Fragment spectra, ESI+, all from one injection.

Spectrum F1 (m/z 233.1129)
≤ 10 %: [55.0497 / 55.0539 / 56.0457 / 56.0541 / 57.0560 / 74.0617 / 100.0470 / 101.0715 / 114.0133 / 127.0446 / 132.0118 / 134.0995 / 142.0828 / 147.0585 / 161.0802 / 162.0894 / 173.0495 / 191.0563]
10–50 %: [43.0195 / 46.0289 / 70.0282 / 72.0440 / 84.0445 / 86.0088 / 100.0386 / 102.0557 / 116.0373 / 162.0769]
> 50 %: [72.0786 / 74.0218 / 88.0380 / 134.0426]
C9H17N2O5+; most likely C9H16N2O5 as [M+H]+. No structure assigned. Class: Carboxylic acids and derivatives. Estimated probability 0.84. The spectrum may be mixed. RT 6.7 min.
Peak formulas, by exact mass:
- 46.0289 CH4NO+ loss of C8H13NO4
- 55.0539 C4H7+ loss of C5H10N2O5
- 70.0282 C3H4NO+ loss of C6H13NO4
- 72.0440 C3H6NO+ loss of C6H11NO4
- 84.0445 C4H6NO+ loss of C5H11NO4
- 88.0380 C3H6NO2+ loss of C6H11NO3
- 100.0386 C4H6NO2+ loss of C5H11NO3
- 101.0715 C4H9N2O+ loss of C5H8O4
- 102.0557 C4H8NO2+ loss of C5H9NO3
- 161.0802 C7H13O4+ loss of C2H4N2O
- 162.0769 C6H12NO4+ loss of C3H5NO

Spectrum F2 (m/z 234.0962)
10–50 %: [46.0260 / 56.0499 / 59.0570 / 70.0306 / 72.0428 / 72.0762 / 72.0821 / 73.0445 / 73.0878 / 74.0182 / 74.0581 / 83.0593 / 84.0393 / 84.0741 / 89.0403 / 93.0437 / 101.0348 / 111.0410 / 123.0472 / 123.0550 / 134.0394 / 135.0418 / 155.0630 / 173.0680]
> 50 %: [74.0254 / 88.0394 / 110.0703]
Best ion formula, uncertain: C9H16NO6+. This ion alone may not settle the call. Much of the strong signal is not assigned to this ion. RT 6.7 min.

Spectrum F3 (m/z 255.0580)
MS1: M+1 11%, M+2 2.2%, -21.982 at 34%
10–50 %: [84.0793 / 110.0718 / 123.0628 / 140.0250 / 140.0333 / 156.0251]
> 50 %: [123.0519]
C8H12N2NaO6+; most likely C8H12N2O6 as [M+Na]+. No structure assigned. This ion alone may not settle the call. Estimated probability 0.80. RT 6.7 min.
Peak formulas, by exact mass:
- 84.0793 C5H10N+ loss of C3H2NNaO6
- 123.0519 C4H8N2NaO+ loss of C4H4O5
- 140.0333 C6H6NO3+ loss of C2H6NNaO3
- 156.0251 C4H7NNaO4+ loss of C4H5NO2

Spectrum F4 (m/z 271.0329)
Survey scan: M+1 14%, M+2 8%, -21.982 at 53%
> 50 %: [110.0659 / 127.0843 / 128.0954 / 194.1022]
Ion formula C8H12KN2O6+; adduct and structure open. This ion alone may not settle the call. Much of the strong signal is not assigned to this ion. RT 6.7 min.

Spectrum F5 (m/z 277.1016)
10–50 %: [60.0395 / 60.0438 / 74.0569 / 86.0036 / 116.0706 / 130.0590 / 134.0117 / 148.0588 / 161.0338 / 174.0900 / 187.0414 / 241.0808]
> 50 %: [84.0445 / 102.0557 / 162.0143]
Best ion formula, uncertain: C10H17N2O7+. Class: Carboxylic acids and derivatives. Estimated probability 0.50. The spectrum may be mixed. RT 6.7 min.
Structure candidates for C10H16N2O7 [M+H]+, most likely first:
- CC(=O)NC(CO)C(=O)NC(CCC(=O)O)C(=O)O (in silico): 0.08
- Glu-glu, NC(CCC(=O)O)C(=O)NC(CCC(=O)O)C(=O)O: 0.06
- something else: 0.86
Peak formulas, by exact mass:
- 60.0438 C2H6NO+
- 84.0445 C4H6NO+ loss of C6H11NO6
- 102.0557 C4H8NO2+ loss of C6H9NO5
- 116.0706 C5H10NO2+ loss of C5H7NO5
- 161.0338 C8H5N2O2+ loss of C2H12O5
- 241.0808 C10H13N2O5+ loss of 2 H2O

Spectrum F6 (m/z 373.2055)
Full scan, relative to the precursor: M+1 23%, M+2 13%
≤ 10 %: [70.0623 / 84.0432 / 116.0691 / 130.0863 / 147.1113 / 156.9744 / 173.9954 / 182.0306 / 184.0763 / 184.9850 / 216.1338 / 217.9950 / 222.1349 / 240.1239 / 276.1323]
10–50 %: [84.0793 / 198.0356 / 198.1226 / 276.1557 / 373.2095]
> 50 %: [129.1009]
C16H29N4O6+; most likely C16H28N4O6 as [M+H]+. No structure assigned. This scan alone may not settle the call. Estimated probability 0.93. RT 6.7 min.
Structure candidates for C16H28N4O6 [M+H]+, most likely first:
- Glu-Lys-Pro, NCCCCC(NC(=O)C(N)CCC(=O)O)C(=O)N1CCCC1C(=O)O: 0.08
- CC(=O)NC(CO)C(=O)NC(CCCCN)C(=O)N1CCCC1C(=O)O: 0.05
- something else: 0.87
Peak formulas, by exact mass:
- 84.0793 C5H10N+
- 129.1009 C6H13N2O+
- 130.0863 C6H12NO2+
- 147.1113 C6H15N2O2+
- 184.0763 C12H10NO+ loss of C4H19N3O5
- 198.1226 C9H16N3O2+ loss of C7H13NO4
- 216.1338 C9H18N3O3+ loss of C7H11NO3
- 222.1349 C9H20NO5+ loss of C7H9N3O
- 240.1239 C12H18NO4+ loss of C4H11N3O2
- 276.1323 C14H18N3O3+ loss of C2H11NO3
- 276.1557 C11H22N3O5+ loss of C5H7NO
- 373.2095 C16H29N4O6+ (precursor)

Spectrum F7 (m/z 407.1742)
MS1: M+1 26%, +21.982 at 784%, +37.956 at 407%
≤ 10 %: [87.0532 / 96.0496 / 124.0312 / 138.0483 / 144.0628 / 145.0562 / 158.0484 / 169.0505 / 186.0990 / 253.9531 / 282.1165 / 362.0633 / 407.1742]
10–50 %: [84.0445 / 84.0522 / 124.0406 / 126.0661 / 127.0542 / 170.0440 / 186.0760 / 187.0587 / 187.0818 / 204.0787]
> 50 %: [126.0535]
Best ion formula, uncertain: C15H27N4O9+. This scan alone may not settle the call. Estimated probability 0.73. RT 6.7 min.
Structure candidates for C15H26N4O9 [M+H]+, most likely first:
- CC(=O)NC1C(NC(=O)CC(N)C(=O)NC(C)C(=O)O)OC(CO)C(O)C1O (in silico): 0.05
- CC(=O)NC1C(NC(=O)CC(NC(=O)C(C)N)C(=O)O)OC(CO)C(O)C1O (in silico): 0.04
- CC(=O)NC1C(NC(=O)CC(NCN)C(=O)CC(=O)O)OC(CO)C(O)C1O: 0.03
- something else: 0.88
Peak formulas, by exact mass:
- 84.0445 C4H6NO+
- 124.0406 C6H6NO2+
- 126.0661 C5H8N3O+
- 170.0440 C7H8NO4+
- 186.0760 C8H12NO4+
- 187.0818 C6H11N4O3+
- 407.1742 C15H27N4O9+ (precursor)

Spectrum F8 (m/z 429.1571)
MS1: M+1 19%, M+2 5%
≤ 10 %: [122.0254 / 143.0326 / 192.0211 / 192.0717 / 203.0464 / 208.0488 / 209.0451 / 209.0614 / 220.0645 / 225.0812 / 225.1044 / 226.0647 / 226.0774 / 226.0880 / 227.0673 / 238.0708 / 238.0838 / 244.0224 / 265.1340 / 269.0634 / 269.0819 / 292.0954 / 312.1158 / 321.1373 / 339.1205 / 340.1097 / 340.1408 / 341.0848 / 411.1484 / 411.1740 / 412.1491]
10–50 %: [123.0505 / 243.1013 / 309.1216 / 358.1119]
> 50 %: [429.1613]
Best ion formula, uncertain: C15H26N4NaO9+. This ion alone may not settle the call. Estimated probability 0.59. RT 6.7 min.
Peak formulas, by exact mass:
- 225.0812 C5H13N4O6+
- 226.0647 C5H12N3O7+
- 226.0880 C14H12NO2+
- 238.0708 C11H12NO5+ loss of C4H14N3NaO4
- 309.1216 C13H17N4O5+ loss of C2H9NaO4
- 339.1205 C15H19N2O7+ loss of H7N2NaO2
- 340.1097 C12H19N3NaO7+ loss of C3H7NO2
- 411.1484 C15H24N4NaO8+ loss of H2O
- 429.1613 C15H26N4NaO9+ (precursor)

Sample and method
Organism: Homo sapiens
Acquired on: ABI Sciex 6600 TripleTOF
Strain: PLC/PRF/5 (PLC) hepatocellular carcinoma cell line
Material: Cultured cells
Genotype: circLARP2 knockout
This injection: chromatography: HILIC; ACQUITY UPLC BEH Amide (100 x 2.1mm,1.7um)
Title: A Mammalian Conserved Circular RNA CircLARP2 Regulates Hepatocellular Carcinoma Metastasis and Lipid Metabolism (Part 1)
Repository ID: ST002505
